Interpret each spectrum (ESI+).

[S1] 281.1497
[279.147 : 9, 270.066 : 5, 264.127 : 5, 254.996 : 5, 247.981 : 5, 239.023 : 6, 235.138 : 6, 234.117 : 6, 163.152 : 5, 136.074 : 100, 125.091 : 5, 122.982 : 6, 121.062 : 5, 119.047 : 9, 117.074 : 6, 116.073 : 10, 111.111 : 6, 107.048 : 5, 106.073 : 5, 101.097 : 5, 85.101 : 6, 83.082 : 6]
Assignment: Ion C14H21N2O4+, likely [M+H]+ of C14H20N2O4; structure open. Likely class: Carboxylic acids and derivatives. RT 1.0 min.
Peak formulas, by exact mass: 85.101 C6H13+ | 107.048 C7H7O+ | 136.074 C8H10NO+

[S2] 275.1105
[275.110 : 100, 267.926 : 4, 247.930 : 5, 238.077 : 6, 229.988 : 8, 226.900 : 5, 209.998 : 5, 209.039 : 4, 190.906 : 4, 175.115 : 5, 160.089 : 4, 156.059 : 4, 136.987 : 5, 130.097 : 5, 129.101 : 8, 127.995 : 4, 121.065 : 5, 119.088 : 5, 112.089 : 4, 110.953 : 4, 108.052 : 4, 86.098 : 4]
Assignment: Low-mass fragments fit 130.097 C5H12N3O+, 129.101 C6H13N2O+, 121.065 C8H9O+. RT 1.1 min.

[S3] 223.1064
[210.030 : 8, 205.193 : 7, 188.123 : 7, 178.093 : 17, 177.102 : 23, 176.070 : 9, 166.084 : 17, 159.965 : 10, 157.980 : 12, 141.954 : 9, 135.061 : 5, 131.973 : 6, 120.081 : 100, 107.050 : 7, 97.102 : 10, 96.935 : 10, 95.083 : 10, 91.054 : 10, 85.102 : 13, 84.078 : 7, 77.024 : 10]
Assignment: Losses from the precursor: CH2O2 to 177.102. Low-mass fragments fit 91.054 C7H7+. RT 1.3 min.

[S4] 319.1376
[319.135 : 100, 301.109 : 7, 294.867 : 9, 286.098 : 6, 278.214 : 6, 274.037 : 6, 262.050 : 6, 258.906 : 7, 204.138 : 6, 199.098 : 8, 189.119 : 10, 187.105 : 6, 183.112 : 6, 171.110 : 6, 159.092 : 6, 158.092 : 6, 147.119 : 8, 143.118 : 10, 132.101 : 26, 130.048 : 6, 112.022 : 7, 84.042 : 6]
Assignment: Low-mass fragments fit 158.092 C6H12N3O2+, 143.118 C7H15N2O+, 132.101 C6H14NO2+. RT 1.5 min.

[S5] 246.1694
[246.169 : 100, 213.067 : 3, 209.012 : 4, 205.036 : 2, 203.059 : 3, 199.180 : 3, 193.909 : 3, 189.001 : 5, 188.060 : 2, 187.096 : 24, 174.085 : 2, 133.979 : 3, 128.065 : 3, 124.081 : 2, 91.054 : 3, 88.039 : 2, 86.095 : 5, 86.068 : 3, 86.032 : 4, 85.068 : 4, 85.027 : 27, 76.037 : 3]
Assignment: Tentative composition C12H24NO4+. RT 1.9 min.

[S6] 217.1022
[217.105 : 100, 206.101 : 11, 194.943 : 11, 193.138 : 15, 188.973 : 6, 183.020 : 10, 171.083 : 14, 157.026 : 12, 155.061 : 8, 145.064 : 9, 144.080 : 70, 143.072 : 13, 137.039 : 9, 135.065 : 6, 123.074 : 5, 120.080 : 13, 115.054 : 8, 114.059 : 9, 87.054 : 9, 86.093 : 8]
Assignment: Low-mass fragments fit 115.054 C9H7+. RT 2.0 min.

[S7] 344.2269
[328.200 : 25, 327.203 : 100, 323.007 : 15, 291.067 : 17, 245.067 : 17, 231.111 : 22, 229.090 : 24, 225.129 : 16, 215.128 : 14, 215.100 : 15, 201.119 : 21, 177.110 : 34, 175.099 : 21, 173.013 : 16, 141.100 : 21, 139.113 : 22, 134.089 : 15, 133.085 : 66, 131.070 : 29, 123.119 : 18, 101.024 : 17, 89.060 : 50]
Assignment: Tentative composition C14H34NO8+. A better scan would help confirm this. RT 2.1 min.

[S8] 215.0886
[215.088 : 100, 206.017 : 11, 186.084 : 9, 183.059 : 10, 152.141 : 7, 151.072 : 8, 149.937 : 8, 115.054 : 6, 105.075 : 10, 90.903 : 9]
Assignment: Tentative composition C8H16NaO5+. This ion alone may not settle the call. RT 2.1 min.

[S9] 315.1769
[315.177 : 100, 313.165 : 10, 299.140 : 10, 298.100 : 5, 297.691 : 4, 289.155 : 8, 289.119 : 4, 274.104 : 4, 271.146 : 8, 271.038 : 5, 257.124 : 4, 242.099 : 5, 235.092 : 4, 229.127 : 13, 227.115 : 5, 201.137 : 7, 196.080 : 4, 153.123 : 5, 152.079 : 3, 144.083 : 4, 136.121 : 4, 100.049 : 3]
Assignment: Losses from the precursor: C6H10O5 to 153.123. RT 3.1 min.

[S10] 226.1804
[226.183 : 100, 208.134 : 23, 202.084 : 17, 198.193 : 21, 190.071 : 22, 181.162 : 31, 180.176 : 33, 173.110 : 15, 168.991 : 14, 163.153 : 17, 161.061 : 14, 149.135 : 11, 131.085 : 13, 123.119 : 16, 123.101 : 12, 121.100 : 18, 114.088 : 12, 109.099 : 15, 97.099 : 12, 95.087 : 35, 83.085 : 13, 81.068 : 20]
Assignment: Low-mass fragments fit 121.100 C9H13+. RT 3.1 min.

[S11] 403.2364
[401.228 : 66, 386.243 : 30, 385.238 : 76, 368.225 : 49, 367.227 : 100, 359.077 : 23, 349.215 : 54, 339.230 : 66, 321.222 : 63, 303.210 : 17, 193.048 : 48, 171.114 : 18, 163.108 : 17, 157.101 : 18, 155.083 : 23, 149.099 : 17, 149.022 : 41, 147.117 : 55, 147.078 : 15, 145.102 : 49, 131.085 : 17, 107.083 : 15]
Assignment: Low-mass fragments fit 157.101 C12H13+, 147.117 C11H15+, 131.085 C10H11+. RT 3.2 min.

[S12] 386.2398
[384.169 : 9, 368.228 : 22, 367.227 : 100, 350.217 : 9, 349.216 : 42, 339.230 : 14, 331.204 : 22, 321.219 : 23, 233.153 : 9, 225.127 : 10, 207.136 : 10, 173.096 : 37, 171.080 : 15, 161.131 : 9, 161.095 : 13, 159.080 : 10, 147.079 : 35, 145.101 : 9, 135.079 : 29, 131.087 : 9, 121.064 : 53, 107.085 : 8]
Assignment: Ion C24H33O4+, likely [M+H]+ of C24H32O4; structure open. What was isolated is the M+1 isotope of that ion. RT 3.5 min.

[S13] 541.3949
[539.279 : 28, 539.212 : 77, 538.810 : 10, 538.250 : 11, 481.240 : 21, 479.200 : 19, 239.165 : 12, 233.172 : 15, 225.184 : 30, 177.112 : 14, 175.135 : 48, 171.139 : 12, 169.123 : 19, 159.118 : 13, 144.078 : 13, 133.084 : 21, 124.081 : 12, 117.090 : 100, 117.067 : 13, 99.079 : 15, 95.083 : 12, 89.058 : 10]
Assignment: Ion formula C27H57O10+; adduct and structure open. A better scan would help confirm this. RT 3.5 min.

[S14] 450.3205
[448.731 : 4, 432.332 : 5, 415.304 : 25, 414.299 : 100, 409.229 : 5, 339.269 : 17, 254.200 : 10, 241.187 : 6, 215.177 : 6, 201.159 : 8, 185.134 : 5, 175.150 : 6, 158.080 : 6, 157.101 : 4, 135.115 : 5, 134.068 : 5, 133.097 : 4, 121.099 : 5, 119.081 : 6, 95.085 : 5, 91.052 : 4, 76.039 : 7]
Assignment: Ion C26H44NO5+, likely [M+H]+ of C26H43NO5; structure open. Likely class: Steroids and steroid derivatives. RT 3.6 min.
Peak formulas, by exact mass: 76.039 C2H6NO2+ | 95.085 C7H11+ | 135.115 C10H15+ | 157.101 C12H13+ | 158.080 C7H12NO3+ | 414.299 C26H40NO3+ (loss of 2 H2O)
Chance of each structure for C26H43NO5 [M+H]+: 30% glycodeoxycholic acid, CC(CCC(=O)NCC(=O)O)C1CCC2C3CCC4CC(O)CCC4(C)C3CC(O)C12C | 70% something else

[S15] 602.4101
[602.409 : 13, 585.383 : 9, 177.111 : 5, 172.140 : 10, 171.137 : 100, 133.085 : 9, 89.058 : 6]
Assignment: [M+NH4]+ of C28H56O12; best candidate, uncertain: CCCCCCCC(=O)OCCOCCOCCOCCOCCOCCOCCOCCOCCOCCO. RT 3.8 min.
Peak formulas, by exact mass: 89.058 C4H9O2+ | 133.085 C6H13O3+ | 171.137 C10H19O2+ | 177.111 C8H17O4+ | 602.409 C28H60NO12+ precursor
Chance of each structure for C28H56O12 [M+NH4]+: 59% CCCCCCCC(=O)OCCOCCOCCOCCOCCOCCOCCOCCOCCOCCO | 19% CCCCC(CC)C(=O)OCCOCCOCCOCCOCCOCCOCCOCCOCCOCCO | 22% something else

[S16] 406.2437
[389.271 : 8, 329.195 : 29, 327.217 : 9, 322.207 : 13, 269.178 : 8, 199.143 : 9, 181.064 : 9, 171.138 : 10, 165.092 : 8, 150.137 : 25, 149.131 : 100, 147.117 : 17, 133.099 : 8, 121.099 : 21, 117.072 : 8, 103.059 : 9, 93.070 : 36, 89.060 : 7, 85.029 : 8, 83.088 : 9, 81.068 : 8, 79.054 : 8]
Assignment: Ion formula C19H36NO8+; adduct and structure open. A better scan would help confirm this. Some main peaks are unassigned, so the spectrum may be mixed. RT 4.0 min.

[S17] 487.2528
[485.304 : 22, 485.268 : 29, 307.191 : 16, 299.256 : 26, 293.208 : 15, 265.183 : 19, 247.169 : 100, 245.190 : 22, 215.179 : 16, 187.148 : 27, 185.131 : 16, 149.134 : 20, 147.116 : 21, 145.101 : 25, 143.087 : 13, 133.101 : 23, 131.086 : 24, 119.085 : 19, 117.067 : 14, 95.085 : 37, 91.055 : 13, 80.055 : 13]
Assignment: Tentative composition C24H39O10+. RT 4.1 min.

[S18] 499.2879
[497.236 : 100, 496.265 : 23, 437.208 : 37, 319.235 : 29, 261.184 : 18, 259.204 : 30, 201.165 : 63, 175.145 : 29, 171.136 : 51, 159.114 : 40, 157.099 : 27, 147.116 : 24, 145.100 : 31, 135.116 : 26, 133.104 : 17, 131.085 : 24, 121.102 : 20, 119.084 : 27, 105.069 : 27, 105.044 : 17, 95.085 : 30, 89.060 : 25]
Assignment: Low-mass fragments fit 145.100 C11H13+, 135.116 C10H15+, 131.085 C10H11+, 119.084 C9H11+. RT 4.2 min.

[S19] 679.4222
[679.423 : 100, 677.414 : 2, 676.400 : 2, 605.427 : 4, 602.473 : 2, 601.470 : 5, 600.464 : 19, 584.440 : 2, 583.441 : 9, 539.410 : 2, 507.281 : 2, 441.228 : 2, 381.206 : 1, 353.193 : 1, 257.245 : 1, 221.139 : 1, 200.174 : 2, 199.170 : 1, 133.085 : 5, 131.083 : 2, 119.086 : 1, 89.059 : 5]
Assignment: Ion formula C32H64NaO13+; adduct and structure open. This ion alone may not settle the call. RT 4.4 min.

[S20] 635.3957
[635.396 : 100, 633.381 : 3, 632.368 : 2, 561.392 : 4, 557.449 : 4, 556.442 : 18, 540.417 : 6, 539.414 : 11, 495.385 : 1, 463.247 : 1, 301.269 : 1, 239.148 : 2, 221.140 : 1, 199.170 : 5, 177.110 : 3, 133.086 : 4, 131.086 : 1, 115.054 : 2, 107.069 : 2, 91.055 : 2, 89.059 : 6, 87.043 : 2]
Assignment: Low-mass fragments fit 133.086 C6H13O3+, 115.054 C9H7+, 89.059 C4H9O2+. Commonly read as 133.086 (polyethylene glycol unit), 89.059 (polyethylene glycol unit), though other structures fit. RT 4.4 min.

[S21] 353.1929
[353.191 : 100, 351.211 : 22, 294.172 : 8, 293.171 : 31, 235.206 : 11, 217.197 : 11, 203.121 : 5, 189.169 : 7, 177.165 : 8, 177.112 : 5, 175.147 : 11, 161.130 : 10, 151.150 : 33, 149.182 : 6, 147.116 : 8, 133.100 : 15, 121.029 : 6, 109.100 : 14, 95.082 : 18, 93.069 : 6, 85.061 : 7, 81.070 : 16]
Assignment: Tentative composition C17H30NaO6+. A better scan would help confirm this. RT 4.6 min.

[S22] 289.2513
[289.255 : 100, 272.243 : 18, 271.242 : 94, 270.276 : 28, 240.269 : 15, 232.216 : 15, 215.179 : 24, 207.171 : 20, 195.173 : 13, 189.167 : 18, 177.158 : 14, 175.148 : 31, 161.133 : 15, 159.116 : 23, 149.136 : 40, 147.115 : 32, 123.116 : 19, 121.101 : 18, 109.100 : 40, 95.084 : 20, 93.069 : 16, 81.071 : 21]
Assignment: Low-mass fragments fit 159.116 C12H15+, 123.116 C9H15+, 121.101 C9H13+, 109.100 C8H13+. RT 4.8 min.

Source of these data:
Organism or sample type: Homo sapiens
Mass spectrometer: maXis
Preparation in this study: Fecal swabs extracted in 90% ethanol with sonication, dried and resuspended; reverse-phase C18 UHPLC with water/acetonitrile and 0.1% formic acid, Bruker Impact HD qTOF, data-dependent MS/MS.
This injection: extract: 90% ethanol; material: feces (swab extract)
Study: AMG 500 09202016
